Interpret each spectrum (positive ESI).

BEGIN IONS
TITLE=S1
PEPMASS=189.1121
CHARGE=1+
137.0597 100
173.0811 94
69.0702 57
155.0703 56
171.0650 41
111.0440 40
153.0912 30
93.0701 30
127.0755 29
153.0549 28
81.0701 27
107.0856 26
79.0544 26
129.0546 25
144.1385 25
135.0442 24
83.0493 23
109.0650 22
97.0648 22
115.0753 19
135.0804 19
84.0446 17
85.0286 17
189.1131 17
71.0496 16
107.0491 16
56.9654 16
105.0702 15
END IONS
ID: C9H17O4+; most likely C9H16O4 as [M+H]+. No structure assigned. Estimated probability 0.89. Elutes at 64 s.
Peak assignments: 189.1131: C9H17O4+ (precursor); 173.0811: C8H13O4+ (loss of CH4); 155.0703: C8H11O3+ (loss of CH6O); 153.0912: C9H13O2+ (loss of 2 H2O); 137.0597: C8H9O2+ (loss of CH8O2); 135.0804: C9H11O+ (loss of 3 H2O); 129.0546: C6H9O3+ (loss of C3H8O); 127.0755: C7H11O2+ (loss of C2H6O2); 115.0753: C6H11O2+ (loss of C3H6O2); 111.0440: C6H7O2+ (loss of C3H10O2); 109.0650: C7H9O+ (loss of C2H8O3); 107.0856: C8H11+ (loss of CH6O4); 107.0491: C7H7O+ (loss of C2H10O3); 105.0702: C8H9+ (loss of CH8O4); 97.0648: C6H9O+ (loss of C3H8O3); 93.0701: C7H9+ (loss of C2H8O4); 85.0286: C4H5O2+; 83.0493: C5H7O+; 81.0701: C6H9+; 79.0544: C6H7+; 71.0496: C4H7O+; 69.0702: C5H9+

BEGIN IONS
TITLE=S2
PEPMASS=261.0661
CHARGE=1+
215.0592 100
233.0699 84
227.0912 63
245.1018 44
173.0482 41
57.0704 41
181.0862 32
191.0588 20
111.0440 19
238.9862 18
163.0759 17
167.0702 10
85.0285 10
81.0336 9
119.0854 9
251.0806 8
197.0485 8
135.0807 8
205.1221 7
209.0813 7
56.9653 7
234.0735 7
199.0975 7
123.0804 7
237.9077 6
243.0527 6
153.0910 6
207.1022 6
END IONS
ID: Fragments with one fitting formula: 119.0854 C9H11+, 57.0704 C4H9+. No formula scored well. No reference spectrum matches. Elutes at 65 s.

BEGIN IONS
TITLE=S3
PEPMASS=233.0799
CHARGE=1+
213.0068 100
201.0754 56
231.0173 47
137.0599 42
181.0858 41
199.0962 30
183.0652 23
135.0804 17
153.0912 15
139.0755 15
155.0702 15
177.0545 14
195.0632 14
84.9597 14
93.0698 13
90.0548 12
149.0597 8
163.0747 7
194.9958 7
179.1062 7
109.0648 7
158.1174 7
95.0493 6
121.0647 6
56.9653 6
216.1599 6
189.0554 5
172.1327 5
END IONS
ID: Ion formula probably C13H13O4+. Much of the strong signal is not assigned to this ion. Elutes at 78 s.

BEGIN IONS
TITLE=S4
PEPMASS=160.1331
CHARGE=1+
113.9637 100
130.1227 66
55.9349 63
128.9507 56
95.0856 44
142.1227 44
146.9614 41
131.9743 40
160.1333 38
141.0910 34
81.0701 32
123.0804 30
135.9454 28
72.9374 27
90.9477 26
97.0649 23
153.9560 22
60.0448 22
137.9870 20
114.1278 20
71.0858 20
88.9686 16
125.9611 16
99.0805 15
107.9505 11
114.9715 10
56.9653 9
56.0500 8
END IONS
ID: Ion formula C8H18NO2+; adduct and structure open. Much of the strong signal is not assigned to this ion. Elutes at 78 s.

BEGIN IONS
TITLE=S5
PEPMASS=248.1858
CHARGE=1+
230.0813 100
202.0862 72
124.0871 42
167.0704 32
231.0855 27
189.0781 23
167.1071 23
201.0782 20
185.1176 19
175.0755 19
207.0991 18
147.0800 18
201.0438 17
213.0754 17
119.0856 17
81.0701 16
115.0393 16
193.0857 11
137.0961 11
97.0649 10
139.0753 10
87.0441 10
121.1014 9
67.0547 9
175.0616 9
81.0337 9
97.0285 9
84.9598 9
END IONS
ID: Ion formula probably C12H26NO4+. A better scan would help confirm this. Elutes at 80 s.

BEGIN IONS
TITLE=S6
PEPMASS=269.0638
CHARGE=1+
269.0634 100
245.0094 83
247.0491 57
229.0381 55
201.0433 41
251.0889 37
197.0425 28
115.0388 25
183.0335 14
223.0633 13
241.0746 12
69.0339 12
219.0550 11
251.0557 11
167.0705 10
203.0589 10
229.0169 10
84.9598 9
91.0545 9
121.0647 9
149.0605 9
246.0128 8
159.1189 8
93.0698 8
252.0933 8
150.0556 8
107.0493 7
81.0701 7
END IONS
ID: Fragments with one fitting formula: 115.0388 C5H7O3+, 93.0698 C7H9+, 91.0545 C7H7+, 81.0701 C6H9+. No formula scored well. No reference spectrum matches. Elutes at 80 s.

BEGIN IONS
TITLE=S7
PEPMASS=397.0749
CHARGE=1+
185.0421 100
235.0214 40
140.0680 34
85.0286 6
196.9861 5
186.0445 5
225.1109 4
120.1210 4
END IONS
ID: Losses from the precursor: C6H10O5 to 235.0214. Fragments with one fitting formula: 85.0286 C4H5O2+. No formula scored well. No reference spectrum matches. Elutes at 80 s.

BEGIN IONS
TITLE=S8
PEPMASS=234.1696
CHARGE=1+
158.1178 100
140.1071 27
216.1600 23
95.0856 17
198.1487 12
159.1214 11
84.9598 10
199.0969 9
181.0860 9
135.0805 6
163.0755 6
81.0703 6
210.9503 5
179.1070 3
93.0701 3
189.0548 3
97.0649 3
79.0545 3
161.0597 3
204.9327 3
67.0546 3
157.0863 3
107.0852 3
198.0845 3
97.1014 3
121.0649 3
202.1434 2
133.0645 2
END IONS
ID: C11H24NO4+; most likely C11H23NO4 as [M+H]+. No structure assigned. Estimated probability 0.77. Elutes at 84 s.
Peak assignments: 216.1600: C11H22NO3+ (loss of H2O); 198.1487: C11H20NO2+ (loss of 2 H2O); 158.1178: C8H16NO2+ (loss of C3H8O2); 140.1071: C8H14NO+ (loss of C3H10O3); 135.0805: C9H11O+ (loss of C2H13NO3); 95.0856: C7H11+; 81.0703: C6H9+

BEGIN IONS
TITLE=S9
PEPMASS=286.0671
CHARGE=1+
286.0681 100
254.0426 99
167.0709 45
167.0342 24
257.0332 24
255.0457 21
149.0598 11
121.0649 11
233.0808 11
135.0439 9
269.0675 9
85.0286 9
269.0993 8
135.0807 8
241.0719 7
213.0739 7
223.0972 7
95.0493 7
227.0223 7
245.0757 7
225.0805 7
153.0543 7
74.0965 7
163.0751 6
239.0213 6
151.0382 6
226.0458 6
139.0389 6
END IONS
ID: Ion formula probably C13H13NNaO5+. A better scan would help confirm this. Estimated probability 0.77. Elutes at 84 s.
Peak assignments: 286.0681: C13H13NNaO5+ (precursor); 254.0426: C12H9NNaO4+ (loss of CH4O); 233.0808: C13H13O4+ (loss of NNaO); 226.0458: C11H9NNaO3+ (loss of C2H4O2); 167.0709: C9H11O3+; 167.0342: C8H7O4+; 163.0751: C10H11O2+; 153.0543: C8H9O3+; 151.0382: C8H7O3+; 149.0598: C9H9O2+; 139.0389: C7H7O3+; 135.0807: C9H11O+; 135.0439: C8H7O2+; 121.0649: C8H9O+; 95.0493: C6H7O+; 85.0286: C4H5O2+

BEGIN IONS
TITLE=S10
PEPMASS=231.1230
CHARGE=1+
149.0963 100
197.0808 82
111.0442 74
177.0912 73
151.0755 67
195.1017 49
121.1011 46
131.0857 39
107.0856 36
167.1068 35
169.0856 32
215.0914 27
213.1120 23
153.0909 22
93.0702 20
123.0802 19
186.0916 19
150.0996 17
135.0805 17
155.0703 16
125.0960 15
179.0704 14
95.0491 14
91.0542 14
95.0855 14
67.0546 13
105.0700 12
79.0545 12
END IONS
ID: C11H19O5+; most likely C11H18O5 as [M+H]+. No structure assigned. Estimated probability 0.89. Elutes at 85 s.
Peak assignments: 215.0914: C10H15O5+ (loss of CH4); 213.1120: C11H17O4+ (loss of H2O); 197.0808: C10H13O4+ (loss of CH6O); 195.1017: C11H15O3+ (loss of 2 H2O); 179.0704: C10H11O3+ (loss of CH8O2); 177.0912: C11H13O2+ (loss of 3 H2O); 169.0856: C9H13O3+ (loss of C2H6O2); 167.1068: C10H15O2+ (loss of CH2O2 + H2O); 155.0703: C8H11O3+ (loss of C3H8O2); 153.0909: C9H13O2+ (loss of C2H6O3); 151.0755: C9H11O2+ (loss of C2H8O3); 149.0963: C10H13O+ (loss of CH6O4); 135.0805: C9H11O+ (loss of C2H8O4); 131.0857: C10H11+; 125.0960: C8H13O+; 123.0802: C8H11O+; 111.0442: C6H7O2+; 107.0856: C8H11+; 105.0700: C8H9+; 95.0855: C7H11+; 95.0491: C6H7O+; 93.0702: C7H9+; 91.0542: C7H7+; 79.0545: C6H7+; 67.0546: C5H7+
Structure candidates for C11H18O5 [M+H]+, most likely first: 6-oxoundecanedioic acid, O=C(O)CCCCC(=O)CCCCC(=O)O 10%; something else 90%

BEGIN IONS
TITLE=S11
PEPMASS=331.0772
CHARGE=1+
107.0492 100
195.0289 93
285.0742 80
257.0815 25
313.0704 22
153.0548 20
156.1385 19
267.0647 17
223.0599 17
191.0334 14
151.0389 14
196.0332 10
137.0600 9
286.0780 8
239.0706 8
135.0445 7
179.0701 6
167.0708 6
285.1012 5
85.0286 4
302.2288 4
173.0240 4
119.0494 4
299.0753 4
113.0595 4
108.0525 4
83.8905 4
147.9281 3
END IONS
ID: Losses from the precursor: CH2O2 to 285.0742. No formula scored well. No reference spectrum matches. Elutes at 88 s.

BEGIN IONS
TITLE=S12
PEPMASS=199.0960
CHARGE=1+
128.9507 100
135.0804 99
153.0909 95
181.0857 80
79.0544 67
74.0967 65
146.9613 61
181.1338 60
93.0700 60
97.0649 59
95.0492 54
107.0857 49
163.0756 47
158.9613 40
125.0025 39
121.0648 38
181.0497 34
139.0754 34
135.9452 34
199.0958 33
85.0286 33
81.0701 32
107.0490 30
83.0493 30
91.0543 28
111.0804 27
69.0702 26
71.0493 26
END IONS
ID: Ion formula C10H15O4+; adduct and structure open. Estimated probability 1.00. Elutes at 94 s.
Peak assignments: 199.0958: C10H15O4+ (precursor); 181.0857: C10H13O3+ (loss of H2O); 163.0756: C10H11O2+ (loss of 2 H2O); 153.0909: C9H13O2+ (loss of CH2O2); 139.0754: C8H11O2+ (loss of C2H4O2); 135.0804: C9H11O+ (loss of CH2O2 + H2O); 121.0648: C8H9O+ (loss of C2H6O3); 111.0804: C7H11O+ (loss of C3H4O3); 107.0857: C8H11+ (loss of C2H4O4); 107.0490: C7H7O+ (loss of C3H8O3); 97.0649: C6H9O+; 95.0492: C6H7O+; 93.0700: C7H9+; 91.0543: C7H7+; 85.0286: C4H5O2+; 83.0493: C5H7O+; 81.0701: C6H9+; 79.0544: C6H7+; 71.0493: C4H7O+; 69.0702: C5H9+

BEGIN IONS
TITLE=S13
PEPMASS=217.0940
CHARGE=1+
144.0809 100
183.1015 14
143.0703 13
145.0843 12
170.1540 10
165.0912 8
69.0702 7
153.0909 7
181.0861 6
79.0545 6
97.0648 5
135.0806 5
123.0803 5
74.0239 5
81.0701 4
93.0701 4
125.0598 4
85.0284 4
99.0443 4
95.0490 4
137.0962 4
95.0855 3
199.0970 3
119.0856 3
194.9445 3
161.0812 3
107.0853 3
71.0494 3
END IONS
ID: Fragments with one fitting formula: 144.0809 C10H10N+, 79.0545 C6H7+, 69.0702 C5H9+. No formula scored well. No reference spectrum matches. Elutes at 95 s.

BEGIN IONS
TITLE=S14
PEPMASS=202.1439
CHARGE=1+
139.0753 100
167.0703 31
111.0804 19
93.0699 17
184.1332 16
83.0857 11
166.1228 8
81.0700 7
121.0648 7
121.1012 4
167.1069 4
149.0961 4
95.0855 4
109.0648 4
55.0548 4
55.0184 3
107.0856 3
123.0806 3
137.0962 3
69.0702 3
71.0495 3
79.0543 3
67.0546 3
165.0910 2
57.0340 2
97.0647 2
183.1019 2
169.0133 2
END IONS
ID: C10H20NO3+; most likely C10H16O3 as [M+NH4]+. No structure assigned. Estimated probability 0.88. Elutes at 97 s.
Peak assignments: 184.1332: C10H18NO2+ (loss of H2O); 167.1069: C10H15O2+ (loss of H2O + NH3); 166.1228: C10H16NO+ (loss of 2 H2O); 139.0753: C8H11O2+ (loss of C2H9NO); 121.0648: C8H9O+ (loss of C2H11NO2); 111.0804: C7H11O+ (loss of C3H9NO2); 93.0699: C7H9+; 83.0857: C6H11+; 81.0700: C6H9+

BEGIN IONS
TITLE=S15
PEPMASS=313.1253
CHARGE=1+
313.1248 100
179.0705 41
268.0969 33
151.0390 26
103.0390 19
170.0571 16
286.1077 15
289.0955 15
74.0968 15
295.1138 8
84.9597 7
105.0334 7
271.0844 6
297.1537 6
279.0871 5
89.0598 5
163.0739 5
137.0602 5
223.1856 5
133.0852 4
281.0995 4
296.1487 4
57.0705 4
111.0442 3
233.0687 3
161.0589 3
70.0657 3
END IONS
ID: Losses from the precursor: H2O to 295.1138. Fragments with one fitting formula: 103.0390 C4H7O3+, 89.0598 C4H9O2+, 74.0968 C4H12N+, 70.0657 C4H8N+, 57.0705 C4H9+. No formula scored well. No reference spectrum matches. Elutes at 97 s.

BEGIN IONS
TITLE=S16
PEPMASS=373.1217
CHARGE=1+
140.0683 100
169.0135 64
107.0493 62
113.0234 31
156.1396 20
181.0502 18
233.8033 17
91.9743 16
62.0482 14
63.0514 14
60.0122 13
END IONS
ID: Fragments with one fitting formula: 156.1396 C9H18NO+, 113.0234 C5H5O3+. No formula scored well. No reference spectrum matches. Elutes at 97 s.

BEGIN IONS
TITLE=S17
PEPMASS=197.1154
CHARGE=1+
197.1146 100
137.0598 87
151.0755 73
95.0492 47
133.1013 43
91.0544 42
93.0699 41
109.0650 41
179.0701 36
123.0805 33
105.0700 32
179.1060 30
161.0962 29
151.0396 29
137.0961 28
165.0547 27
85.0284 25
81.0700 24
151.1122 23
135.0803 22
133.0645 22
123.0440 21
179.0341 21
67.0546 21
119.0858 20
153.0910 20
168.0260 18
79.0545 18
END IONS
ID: Losses from the precursor: H2O to 179.1060. Fragments with one fitting formula: 93.0699 C7H9+, 85.0284 C4H5O2+. No formula scored well. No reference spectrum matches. Elutes at 100 s.

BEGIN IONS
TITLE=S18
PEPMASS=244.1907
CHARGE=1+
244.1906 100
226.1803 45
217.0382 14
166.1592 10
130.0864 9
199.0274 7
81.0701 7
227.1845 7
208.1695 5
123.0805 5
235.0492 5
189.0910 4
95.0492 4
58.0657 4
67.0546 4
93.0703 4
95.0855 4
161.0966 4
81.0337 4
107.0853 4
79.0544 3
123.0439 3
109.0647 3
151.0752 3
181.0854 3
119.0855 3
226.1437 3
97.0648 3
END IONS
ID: Ion formula probably C13H26NO3+. Estimated probability 0.87. Elutes at 101 s.
Peak assignments: 244.1906: C13H26NO3+ (precursor); 226.1803: C13H24NO2+ (loss of H2O); 208.1695: C13H22NO+ (loss of 2 H2O); 166.1592: C11H20N+ (loss of C2H6O3); 130.0864: C6H12NO2+; 123.0805: C8H11O+; 123.0439: C7H7O2+; 119.0855: C9H11+; 109.0647: C7H9O+; 107.0853: C8H11+; 97.0648: C6H9O+; 95.0855: C7H11+; 95.0492: C6H7O+; 93.0703: C7H9+; 81.0701: C6H9+; 81.0337: C5H5O+; 79.0544: C6H7+; 67.0546: C5H7+; 58.0657: C3H8N+

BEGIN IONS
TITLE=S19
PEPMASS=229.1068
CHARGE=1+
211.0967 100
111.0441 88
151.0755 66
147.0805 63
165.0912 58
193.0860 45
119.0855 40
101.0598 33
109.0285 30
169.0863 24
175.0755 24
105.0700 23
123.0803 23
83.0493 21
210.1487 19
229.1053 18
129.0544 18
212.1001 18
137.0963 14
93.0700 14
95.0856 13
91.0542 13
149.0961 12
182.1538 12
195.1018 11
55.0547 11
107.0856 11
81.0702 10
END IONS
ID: Ion formula probably C11H17O5+. A better scan would help confirm this. Estimated probability 0.84. Elutes at 102 s.
Peak assignments: 229.1053: C11H17O5+ (precursor); 211.0967: C11H15O4+ (loss of H2O); 193.0860: C11H13O3+ (loss of 2 H2O); 175.0755: C11H11O2+ (loss of 3 H2O); 169.0863: C9H13O3+ (loss of C2H4O2); 165.0912: C10H13O2+ (loss of CH2O2 + H2O); 151.0755: C9H11O2+ (loss of C2H6O3); 149.0961: C10H13O+ (loss of CH4O4); 147.0805: C10H11O+ (loss of CH6O4); 137.0963: C9H13O+ (loss of C2H4O4); 129.0544: C6H9O3+; 123.0803: C8H11O+; 119.0855: C9H11+; 111.0441: C6H7O2+; 109.0285: C6H5O2+; 107.0856: C8H11+; 105.0700: C8H9+; 101.0598: C5H9O2+; 95.0856: C7H11+; 93.0700: C7H9+; 91.0542: C7H7+; 83.0493: C5H7O+; 81.0702: C6H9+; 55.0547: C4H7+

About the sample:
Organism or sample type: Mus musculus
Mass spectrometer: Q Exactive
Study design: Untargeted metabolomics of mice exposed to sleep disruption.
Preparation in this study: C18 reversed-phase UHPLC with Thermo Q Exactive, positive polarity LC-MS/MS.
Strain: C57BL/6N
Method: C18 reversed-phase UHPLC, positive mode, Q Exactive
Treatment: sleep disruption (group not specified)
Dataset: ONR MouseStudy
